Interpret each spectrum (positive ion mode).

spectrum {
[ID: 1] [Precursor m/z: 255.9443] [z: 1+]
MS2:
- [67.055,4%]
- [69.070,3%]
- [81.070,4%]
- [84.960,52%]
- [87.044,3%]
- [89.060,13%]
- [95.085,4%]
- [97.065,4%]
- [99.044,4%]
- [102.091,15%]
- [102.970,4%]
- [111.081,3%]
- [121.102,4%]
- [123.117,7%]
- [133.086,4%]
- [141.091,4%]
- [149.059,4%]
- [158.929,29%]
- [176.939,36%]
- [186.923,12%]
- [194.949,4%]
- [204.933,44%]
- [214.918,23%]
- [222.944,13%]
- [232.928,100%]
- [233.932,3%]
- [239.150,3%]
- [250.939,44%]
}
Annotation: Reads as inorganic or metal-containing ion. Confidence 0.80. Retention time: 142 s.

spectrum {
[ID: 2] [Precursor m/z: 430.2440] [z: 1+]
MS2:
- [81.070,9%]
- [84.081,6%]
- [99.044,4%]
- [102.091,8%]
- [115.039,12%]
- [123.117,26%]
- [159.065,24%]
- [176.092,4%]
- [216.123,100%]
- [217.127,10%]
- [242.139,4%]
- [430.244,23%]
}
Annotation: [M+H]+ of C21H35NO8, probably COC(=O)CCC(=O)OCCN1C(C)(C)CC(OC(=O)CCC(=O)OC)CC1(C)C. Class: Carboxylic acids and derivatives. Confidence 0.78. Retention time: 132 s.
Annotated peaks: 430.244 C21H36NO8+ (precursor) | 216.123 C10H18NO4+ | 176.092 C7H14NO4+ | 159.065 C7H11O4+ from *CCOC(=O)CCC(=O)OC | 123.117 C9H15+ | 115.039 C5H7O3+ from *C(=O)CCC(=O)OC | 102.091 C5H12NO+ | 99.044 C5H7O2+ | 84.081 C5H10N+ tetrahydropyridinium (piperidine type) | 81.070 C6H9+
Chance of each structure for C21H35NO8 [M+H]+: 78% COC(=O)CCC(=O)OCCN1C(C)(C)CC(OC(=O)CCC(=O)OC)CC1(C)C | 22% not listed

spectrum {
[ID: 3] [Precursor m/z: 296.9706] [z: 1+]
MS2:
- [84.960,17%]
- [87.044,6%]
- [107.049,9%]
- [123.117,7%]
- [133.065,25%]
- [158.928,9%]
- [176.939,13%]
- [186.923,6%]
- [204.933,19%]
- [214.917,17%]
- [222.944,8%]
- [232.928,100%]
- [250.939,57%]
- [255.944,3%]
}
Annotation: Reads as inorganic or metal-containing ion. Confidence 0.80. Retention time: 141 s.

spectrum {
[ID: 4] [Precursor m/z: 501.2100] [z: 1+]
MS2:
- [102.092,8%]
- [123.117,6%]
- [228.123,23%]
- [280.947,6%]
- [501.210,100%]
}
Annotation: Ion formula probably C25H34NaO9+. A better scan would help confirm this. Retention time: 139 s.

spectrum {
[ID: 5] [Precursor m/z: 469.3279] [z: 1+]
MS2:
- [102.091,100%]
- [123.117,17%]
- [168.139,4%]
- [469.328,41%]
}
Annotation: Ion formula probably C25H45N2O6+. Confidence 0.52. Retention time: 143 s.
Annotated peaks: 469.328 C25H45N2O6+ (precursor) | 168.139 C10H18NO+ | 123.117 C9H15+ | 102.091 C5H12NO+

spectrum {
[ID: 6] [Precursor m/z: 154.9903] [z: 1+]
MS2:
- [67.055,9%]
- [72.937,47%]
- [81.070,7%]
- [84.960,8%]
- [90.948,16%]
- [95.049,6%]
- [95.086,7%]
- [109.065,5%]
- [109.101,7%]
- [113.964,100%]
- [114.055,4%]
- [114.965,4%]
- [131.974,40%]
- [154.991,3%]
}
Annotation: Reads as inorganic or metal-containing ion. Confidence 0.80. Retention time: 133 s.

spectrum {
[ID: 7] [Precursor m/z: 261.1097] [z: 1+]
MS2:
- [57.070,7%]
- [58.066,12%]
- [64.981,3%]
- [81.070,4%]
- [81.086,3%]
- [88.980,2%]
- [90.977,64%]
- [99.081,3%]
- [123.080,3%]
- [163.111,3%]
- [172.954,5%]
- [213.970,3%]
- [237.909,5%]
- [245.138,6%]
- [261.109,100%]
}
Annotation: Ion formula C13H18NaO4+; adduct and structure open. Another ion of the same compound would help confirm this. Retention time: 143 s.

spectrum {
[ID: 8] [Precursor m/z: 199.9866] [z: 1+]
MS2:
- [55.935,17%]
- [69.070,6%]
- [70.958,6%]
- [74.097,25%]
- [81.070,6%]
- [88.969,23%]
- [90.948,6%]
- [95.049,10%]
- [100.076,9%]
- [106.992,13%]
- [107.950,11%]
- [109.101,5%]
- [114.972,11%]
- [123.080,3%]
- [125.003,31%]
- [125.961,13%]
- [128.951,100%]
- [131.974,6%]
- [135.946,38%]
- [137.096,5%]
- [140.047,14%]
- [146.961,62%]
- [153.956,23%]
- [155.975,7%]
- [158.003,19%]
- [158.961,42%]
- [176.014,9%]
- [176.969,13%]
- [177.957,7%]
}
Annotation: Reads as inorganic or metal-containing ion. Confidence 0.80. Retention time: 131 s.

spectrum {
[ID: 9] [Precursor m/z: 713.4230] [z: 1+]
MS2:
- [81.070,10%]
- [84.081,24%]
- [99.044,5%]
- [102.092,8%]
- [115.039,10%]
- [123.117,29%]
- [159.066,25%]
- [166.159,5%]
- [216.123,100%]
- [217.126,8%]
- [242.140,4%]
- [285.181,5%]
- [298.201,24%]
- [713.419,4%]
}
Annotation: Ion formula probably C36H61N2O12+. Confidence 0.67. Retention time: 132 s.
Annotated peaks: 713.419 C36H61N2O12+ (precursor) | 298.201 C16H28NO4+ | 285.181 C14H25N2O4+ | 216.123 C10H18NO4+ | 166.159 C11H20N+ | 159.066 C7H11O4+ | 123.117 C9H15+ | 115.039 C5H7O3+ | 102.092 C5H12NO+ | 99.044 C5H7O2+ | 84.081 C5H10N+ | 81.070 C6H9+

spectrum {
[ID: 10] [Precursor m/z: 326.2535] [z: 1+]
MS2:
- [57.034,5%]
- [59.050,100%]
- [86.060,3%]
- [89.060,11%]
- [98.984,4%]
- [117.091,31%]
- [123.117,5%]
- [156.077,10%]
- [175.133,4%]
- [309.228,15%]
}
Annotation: [M+NH4]+ of C15H32O6; best candidate, uncertain: PPG (5), CC(O)COC(C)COC(C)COC(C)COC(C)CO. Confidence 0.69. Retention time: 146 s.
Annotated peaks: 309.228 C15H33O6+ | 175.133 C9H19O3+ | 123.117 C9H15+ | 117.091 C6H13O2+ | 89.060 C4H9O2+ | 59.050 C3H7O+ | 57.034 C3H5O+
Chance of each structure for C15H32O6 [M+NH4]+: 69% PPG (5), CC(O)COC(C)COC(C)COC(C)COC(C)CO | 9% OCCCOCCCOCCCOCCCOCCCO | 3% CC(O)COCC(C)OC(C)COCC(C)OC(C)CO | 19% not listed

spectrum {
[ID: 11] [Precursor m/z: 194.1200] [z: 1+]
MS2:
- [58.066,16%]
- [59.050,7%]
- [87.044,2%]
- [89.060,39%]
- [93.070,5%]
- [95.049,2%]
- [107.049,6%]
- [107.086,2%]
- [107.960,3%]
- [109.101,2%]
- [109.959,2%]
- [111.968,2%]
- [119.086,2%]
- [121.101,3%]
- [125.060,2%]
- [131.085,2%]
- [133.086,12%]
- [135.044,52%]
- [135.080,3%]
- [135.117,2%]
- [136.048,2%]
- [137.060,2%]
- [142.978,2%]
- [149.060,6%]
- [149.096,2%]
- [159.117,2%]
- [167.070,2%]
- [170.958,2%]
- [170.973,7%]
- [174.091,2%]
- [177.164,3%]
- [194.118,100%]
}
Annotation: Likely formula C11H15NO2 ([M+H]+, ion C11H16NO2+). Confidence 0.85. Retention time: 146 s.
Annotated peaks: 194.118 C11H16NO2+ (precursor) | 149.096 C10H13O+ | 149.060 C9H9O2+ | 135.080 C9H11O+ | 135.044 C8H7O2+ | 121.101 C9H13+ | 109.101 C8H13+ | 107.049 C7H7O+ | 93.070 C7H9+ | 87.044 C4H7O2+ | 59.050 C3H7O+ | 58.066 C3H8N+

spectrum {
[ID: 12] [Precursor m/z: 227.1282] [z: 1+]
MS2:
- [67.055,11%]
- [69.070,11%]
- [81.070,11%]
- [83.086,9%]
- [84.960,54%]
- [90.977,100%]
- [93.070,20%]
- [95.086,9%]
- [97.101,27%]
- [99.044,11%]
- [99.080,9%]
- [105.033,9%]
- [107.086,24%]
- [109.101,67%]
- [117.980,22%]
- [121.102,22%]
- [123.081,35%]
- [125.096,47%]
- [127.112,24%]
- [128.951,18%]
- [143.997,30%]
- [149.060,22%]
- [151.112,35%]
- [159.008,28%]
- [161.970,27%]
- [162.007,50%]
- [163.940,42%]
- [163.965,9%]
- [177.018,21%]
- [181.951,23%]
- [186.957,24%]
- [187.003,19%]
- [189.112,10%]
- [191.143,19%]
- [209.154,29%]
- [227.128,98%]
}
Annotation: Ion formula probably C12H19O4+. Much of the strong signal is not assigned to this ion. Retention time: 134 s.

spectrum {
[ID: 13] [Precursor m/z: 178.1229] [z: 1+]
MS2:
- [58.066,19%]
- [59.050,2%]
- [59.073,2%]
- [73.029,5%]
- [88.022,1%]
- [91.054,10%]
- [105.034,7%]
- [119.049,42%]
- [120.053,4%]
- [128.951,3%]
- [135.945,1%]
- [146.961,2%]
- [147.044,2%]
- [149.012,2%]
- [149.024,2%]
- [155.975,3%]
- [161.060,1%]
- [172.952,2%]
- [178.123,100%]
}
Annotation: Likely formula C11H16NO ([M]+, ion C11H16NO+). Confidence 0.84. Retention time: 141 s.
Annotated peaks: 178.123 C11H16NO+ (precursor) | 119.049 C8H7O+ | 105.034 C7H5O+ | 91.054 C7H7+ | 58.066 C3H8N+
Chance of each structure for C11H16NO [M]+: 53% trimethyl(phenacyl)azanium, C[N+](C)(C)CC(=O)c1ccccc1 | 47% not listed

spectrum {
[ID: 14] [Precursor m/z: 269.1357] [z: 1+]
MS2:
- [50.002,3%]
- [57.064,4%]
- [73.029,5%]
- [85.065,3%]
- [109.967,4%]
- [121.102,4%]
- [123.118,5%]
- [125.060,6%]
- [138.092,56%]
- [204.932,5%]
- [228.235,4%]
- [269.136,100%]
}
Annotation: Fragments with one fitting formula: 123.118 C9H15+, 73.029 C3H5O2+. Retention time: 142 s.

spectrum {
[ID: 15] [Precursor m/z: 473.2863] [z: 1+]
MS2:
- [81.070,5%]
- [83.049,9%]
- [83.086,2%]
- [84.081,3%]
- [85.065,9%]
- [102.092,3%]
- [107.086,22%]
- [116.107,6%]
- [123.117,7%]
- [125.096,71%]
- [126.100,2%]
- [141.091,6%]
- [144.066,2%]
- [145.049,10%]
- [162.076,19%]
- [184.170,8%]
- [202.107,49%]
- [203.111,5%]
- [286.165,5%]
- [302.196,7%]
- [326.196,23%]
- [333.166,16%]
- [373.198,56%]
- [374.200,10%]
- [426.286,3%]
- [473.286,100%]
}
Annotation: Fragments with one fitting formula: 123.117 C9H15+, 107.086 C8H11+, 81.070 C6H9+. Formula candidates: C23H41N2O8+ (93% of fragment height). Retention time: 140 s.

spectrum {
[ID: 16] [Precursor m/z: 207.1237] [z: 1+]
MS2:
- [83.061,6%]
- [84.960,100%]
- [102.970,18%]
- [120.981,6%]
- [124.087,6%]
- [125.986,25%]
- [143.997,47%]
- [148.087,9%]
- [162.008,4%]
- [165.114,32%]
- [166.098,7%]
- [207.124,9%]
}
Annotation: Ion formula probably C10H15N4O+. The call may need more than this one scan. Much of the strong signal is not assigned to this ion. Retention time: 144 s.

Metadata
Acquired on: Q Exactive
Study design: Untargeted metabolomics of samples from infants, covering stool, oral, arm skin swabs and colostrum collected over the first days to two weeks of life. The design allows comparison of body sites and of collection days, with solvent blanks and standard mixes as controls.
Run type: blank
Method: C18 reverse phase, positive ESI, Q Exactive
